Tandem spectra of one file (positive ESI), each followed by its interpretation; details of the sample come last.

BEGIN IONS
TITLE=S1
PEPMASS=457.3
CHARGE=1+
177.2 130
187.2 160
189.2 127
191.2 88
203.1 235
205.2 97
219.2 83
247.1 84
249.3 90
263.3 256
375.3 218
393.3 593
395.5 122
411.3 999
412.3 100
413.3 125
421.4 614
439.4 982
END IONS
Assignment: Best ion formula, uncertain: C29H45O4+. This spectrum alone may not be enough to confirm it. It comes off at 28.6 min. Energy setting: 35.

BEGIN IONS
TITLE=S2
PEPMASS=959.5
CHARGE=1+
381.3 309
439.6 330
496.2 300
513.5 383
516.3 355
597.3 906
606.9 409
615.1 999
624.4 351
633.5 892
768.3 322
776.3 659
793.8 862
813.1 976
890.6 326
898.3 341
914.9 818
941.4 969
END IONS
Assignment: Best ion formula, uncertain: C48H79O19+. This spectrum alone may not be enough to confirm it. It comes off at 28.6 min. Energy setting: 35.

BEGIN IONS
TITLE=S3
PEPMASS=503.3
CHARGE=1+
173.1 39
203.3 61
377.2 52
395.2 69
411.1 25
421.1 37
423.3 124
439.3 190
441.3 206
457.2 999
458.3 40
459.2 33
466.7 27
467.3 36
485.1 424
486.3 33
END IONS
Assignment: Best ion formula, uncertain: C30H47O6+. This spectrum alone may not be enough to confirm it. It comes off at 28.5 min. Energy setting: 35.

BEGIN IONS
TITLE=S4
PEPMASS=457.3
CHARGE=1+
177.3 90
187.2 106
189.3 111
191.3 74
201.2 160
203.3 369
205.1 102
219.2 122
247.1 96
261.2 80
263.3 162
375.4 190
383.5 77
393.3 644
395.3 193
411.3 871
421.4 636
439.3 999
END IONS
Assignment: Best ion formula, uncertain: C29H45O4+. This spectrum alone may not be enough to confirm it. It comes off at 28.5 min. Energy setting: 35.

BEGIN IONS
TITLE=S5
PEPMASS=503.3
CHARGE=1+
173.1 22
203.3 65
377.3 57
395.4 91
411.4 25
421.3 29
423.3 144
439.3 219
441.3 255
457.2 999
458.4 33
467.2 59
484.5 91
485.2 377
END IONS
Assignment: Best ion formula, uncertain: C30H47O6+. This spectrum alone may not be enough to confirm it. It comes off at 28.5 min. Energy setting: 35.

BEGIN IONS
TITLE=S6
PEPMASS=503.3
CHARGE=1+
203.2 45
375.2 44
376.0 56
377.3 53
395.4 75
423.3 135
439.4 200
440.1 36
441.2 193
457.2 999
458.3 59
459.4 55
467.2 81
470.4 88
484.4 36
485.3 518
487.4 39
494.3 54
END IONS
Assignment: Best ion formula, uncertain: C30H47O6+. This spectrum alone may not be enough to confirm it. It comes off at 28.6 min. Energy setting: 35.

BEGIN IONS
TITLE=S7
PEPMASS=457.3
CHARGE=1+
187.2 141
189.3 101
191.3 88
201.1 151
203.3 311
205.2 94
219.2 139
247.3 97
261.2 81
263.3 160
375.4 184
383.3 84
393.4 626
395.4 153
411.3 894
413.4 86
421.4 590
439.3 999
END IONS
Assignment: Best ion formula, uncertain: C29H45O4+. This spectrum alone may not be enough to confirm it. It comes off at 28.5 min. Energy setting: 35.

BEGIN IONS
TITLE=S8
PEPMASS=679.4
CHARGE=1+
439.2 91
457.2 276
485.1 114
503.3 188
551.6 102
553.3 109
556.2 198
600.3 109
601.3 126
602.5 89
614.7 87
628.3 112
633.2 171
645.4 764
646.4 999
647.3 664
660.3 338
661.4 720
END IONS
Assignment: Best ion formula, uncertain: C36H55O12+. This spectrum alone may not be enough to confirm it. It comes off at 28.5 min. Energy setting: 35.

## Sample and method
Listed for the study as a whole: Medicago truncatula, blank sample
MS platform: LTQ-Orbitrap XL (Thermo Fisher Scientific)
Run details: organism: Medicago truncatula; cultivar: Jemalong A17; tissue: shoot
Study: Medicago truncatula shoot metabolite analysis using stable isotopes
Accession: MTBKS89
